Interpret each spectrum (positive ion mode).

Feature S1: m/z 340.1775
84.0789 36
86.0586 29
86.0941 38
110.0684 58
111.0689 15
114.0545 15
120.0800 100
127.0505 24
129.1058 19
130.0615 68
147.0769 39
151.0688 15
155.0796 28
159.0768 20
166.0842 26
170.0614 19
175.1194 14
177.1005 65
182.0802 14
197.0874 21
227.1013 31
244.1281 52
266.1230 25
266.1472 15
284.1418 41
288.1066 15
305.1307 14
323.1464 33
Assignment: Best ion formula, uncertain: C18H22N5O2+. This scan alone may not settle the call. Eluted at 57 s.

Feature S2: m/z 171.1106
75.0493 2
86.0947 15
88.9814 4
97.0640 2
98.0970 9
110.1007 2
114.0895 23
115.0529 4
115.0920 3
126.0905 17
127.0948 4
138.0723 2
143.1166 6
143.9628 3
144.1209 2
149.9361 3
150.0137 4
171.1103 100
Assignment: Precursor loses CO to 143.1166. Formula: undetermined. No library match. Eluted at 60 s.

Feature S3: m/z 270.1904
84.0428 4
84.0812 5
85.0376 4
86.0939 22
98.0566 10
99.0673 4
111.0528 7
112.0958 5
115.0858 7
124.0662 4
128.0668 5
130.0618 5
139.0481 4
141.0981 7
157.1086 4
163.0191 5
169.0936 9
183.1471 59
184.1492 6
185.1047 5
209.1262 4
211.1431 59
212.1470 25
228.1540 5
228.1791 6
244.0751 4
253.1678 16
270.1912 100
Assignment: Precursor loses C2H2O to 228.1791. Ion C12H24N5O2+, likely [M+H]+ of C12H23N5O2; structure open. This scan alone may not settle the call. Eluted at 46 s.
Possible structures for C12H23N5O2 [M+H]+ (probability): 28% cyclo(L-Leu-Arg), CC(C)CC1NC(=O)C(CCCNC(=N)N)NC1=O; 5% CCC(C)C1NC(=O)C(CCCNC(=N)N)NC1=O (in silico); 67% not listed

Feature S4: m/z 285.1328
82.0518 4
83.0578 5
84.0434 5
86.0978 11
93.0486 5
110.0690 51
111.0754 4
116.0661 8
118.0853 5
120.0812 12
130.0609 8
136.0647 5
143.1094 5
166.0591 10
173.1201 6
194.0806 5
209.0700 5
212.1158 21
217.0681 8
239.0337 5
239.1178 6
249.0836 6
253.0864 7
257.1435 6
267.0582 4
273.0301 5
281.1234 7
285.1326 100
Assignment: Best ion formula, uncertain: C15H17N4O2+. This scan alone may not settle the call. Eluted at 50 s.

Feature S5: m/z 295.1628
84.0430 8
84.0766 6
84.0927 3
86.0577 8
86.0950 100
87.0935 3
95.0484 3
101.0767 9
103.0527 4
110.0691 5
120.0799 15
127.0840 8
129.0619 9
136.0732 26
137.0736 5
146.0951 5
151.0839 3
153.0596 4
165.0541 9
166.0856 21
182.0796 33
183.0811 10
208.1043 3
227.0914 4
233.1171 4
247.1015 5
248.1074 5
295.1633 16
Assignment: Tentatively H-Leu-Tyr-OH, CC(C)CC(N)C(=O)NC(Cc1ccc(O)cc1)C(=O)O or a related isomer (C15H22N2O4, [M+H]+). Eluted at 68 s.
Possible structures for C15H22N2O4 [M+H]+ (probability): 52% H-Leu-Tyr-OH, CC(C)CC(N)C(=O)NC(Cc1ccc(O)cc1)C(=O)O; 11% Ile-Tyr, CCC(C)C(N)C(=O)NC(Cc1ccc(O)cc1)C(=O)O; 37% not listed

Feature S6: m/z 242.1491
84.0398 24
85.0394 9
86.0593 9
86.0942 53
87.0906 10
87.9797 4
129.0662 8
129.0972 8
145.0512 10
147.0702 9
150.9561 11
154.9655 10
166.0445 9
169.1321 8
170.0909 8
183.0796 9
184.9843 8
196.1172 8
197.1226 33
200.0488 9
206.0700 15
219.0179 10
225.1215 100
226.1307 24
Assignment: Precursor loses NH3 to 225.1215. Best ion formula, uncertain: C11H20N3O3+. This scan alone may not settle the call. Some main peaks are unassigned, so the spectrum may be mixed. Eluted at 65 s.

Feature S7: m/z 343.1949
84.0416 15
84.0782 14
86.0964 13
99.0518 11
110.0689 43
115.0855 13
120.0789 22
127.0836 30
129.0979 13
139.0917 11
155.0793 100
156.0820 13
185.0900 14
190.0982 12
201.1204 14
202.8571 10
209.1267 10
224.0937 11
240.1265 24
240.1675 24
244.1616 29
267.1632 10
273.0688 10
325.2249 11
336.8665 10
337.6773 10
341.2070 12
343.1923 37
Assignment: Best ion formula, uncertain: C15H27N4O5+. This scan alone may not settle the call. Eluted at 49 s.

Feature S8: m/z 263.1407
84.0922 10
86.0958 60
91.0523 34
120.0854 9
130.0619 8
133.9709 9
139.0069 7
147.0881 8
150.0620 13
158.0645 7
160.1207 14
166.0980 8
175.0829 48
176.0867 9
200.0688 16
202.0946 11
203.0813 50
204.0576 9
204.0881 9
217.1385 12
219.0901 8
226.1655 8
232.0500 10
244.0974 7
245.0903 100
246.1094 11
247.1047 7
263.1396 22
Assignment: Best ion formula, uncertain: C11H23N2O3S+. This scan alone may not settle the call. Some main peaks are unassigned, so the spectrum may be mixed. Eluted at 66 s.

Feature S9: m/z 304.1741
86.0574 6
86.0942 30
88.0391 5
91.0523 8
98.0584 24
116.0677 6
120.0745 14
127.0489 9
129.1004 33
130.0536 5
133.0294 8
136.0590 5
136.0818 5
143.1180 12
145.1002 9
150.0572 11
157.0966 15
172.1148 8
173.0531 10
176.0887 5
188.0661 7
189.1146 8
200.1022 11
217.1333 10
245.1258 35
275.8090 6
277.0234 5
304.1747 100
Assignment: Tentatively N=C(N)NCCCC1NC(=O)C(Cc2ccccc2)NC1=O or a related isomer (C15H21N5O2, [M+H]+). This scan alone may not settle the call. Eluted at 52 s.
Possible structures for C15H21N5O2 [M+H]+ (probability): 62% N=C(N)NCCCC1NC(=O)C(Cc2ccccc2)NC1=O; 38% not listed

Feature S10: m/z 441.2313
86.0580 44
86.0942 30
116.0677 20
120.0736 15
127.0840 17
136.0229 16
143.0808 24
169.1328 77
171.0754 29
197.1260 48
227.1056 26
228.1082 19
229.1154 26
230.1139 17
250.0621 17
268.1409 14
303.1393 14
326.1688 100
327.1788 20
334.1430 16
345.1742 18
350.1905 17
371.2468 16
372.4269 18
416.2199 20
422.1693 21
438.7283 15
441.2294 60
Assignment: Ion C20H33N4O7+, likely [M+H]+ of C20H32N4O7; structure open. This scan alone may not settle the call. Eluted at 63 s.

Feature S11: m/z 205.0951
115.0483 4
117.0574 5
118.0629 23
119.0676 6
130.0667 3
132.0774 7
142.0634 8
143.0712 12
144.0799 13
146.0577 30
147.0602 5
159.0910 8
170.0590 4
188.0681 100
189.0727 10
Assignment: Precursor loses NH3 to 188.0681. Low-mass fragments fit 159.0910 C10H11N2+, 144.0799 C10H10N+. Ranked ion formulas (unconfirmed): C9H14N2NaO2+ (58% of fragment height). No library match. Eluted at 50 s.

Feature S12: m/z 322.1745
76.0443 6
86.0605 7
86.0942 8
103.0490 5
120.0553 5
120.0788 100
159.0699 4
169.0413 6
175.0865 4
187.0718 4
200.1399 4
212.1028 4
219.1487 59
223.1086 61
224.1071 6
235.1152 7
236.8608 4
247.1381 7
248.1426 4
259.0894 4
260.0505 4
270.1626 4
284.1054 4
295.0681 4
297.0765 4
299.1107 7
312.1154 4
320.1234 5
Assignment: Likely Val-Phe-Gly, CC(C)C(N)C(=O)NC(Cc1ccccc1)C(=O)NCC(=O)O or a close isomer (C16H23N3O4, [M+H]+). Eluted at 74 s.
Possible structures for C16H23N3O4 [M+H]+ (probability): 75% Val-Phe-Gly, CC(C)C(N)C(=O)NC(Cc1ccccc1)C(=O)NCC(=O)O; 25% not listed

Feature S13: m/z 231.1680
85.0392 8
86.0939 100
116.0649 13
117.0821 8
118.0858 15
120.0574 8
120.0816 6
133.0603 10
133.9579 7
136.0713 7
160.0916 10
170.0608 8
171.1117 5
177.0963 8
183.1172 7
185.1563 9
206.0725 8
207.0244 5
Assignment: Low-mass fragments fit 118.0858 C5H12NO2+, 85.0392 C3H5N2O+. Formula: undetermined. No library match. Eluted at 51 s.

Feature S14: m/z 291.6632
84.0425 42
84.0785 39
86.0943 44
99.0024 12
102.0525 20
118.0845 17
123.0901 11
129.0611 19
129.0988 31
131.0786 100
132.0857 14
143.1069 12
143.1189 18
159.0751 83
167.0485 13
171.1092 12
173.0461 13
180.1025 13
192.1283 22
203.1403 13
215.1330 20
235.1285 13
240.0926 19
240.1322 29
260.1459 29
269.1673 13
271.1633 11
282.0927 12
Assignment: Formula: undetermined. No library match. Eluted at 46 s.

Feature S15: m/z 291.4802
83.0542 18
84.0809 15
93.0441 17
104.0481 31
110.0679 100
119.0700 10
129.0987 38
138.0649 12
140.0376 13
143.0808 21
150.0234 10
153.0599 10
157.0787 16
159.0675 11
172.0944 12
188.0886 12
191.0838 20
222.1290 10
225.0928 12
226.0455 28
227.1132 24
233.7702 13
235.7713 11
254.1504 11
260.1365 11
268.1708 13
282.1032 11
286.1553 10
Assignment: Low-mass fragments fit 84.0809 C5H10N+. Formula: undetermined. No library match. Eluted at 61 s.

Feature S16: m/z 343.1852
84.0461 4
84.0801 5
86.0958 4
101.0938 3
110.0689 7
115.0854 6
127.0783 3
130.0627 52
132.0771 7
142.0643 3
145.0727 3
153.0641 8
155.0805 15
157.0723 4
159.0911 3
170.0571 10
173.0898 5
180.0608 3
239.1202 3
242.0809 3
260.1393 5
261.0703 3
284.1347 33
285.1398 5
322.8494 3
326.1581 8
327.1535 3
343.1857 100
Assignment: Precursor loses NH3 to 326.1581. Best ion formula, uncertain: C17H23N6O2+. This scan alone may not settle the call. Eluted at 58 s.

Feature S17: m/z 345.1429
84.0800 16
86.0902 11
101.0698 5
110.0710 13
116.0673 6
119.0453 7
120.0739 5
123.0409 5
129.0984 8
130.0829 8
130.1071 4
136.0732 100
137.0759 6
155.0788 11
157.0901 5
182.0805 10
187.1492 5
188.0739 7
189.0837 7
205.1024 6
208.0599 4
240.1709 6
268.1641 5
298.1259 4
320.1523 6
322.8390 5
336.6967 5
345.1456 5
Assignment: Likely Tyr-Tyr, NC(Cc1ccc(O)cc1)C(=O)NC(Cc1ccc(O)cc1)C(=O)O or a close isomer (C18H20N2O5, [M+H]+). Eluted at 53 s.
Possible structures for C18H20N2O5 [M+H]+ (probability): 44% Tyr-Tyr, NC(Cc1ccc(O)cc1)C(=O)NC(Cc1ccc(O)cc1)C(=O)O; 56% not listed

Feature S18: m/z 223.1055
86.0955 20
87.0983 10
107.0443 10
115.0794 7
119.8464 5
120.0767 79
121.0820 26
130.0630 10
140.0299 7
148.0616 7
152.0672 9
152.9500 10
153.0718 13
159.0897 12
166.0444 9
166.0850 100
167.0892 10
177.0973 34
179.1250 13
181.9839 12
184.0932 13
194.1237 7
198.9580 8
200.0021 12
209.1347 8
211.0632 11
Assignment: Precursor loses CH2O2 + H2O to 159.0897. Low-mass fragments fit 86.0955 C5H12N+. Formula: undetermined. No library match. Eluted at 51 s.

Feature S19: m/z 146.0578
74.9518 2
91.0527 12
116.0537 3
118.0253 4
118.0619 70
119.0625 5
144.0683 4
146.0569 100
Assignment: Precursor loses CO to 118.0619. Best ion formula, uncertain: C7H9NNaO+. This scan alone may not settle the call. Eluted at 52 s.
Possible structures for C7H9NO [M+Na]+ (probability): 10% 4-(Methylamino)phenol, CNc1ccc(O)cc1; 90% not listed

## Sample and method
Study organism: Homo sapiens
Instrument: maXis
Strain: Capnocytophaga sputigena CC21 001D
Setting: anaerobic
Medium: brain heart infusion broth
Material: culture supernatant
Extract: SPE, 100% methanol elution
Method: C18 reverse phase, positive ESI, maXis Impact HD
Title: HMP cultures full set
Keywords: bacteria, cultures, gut
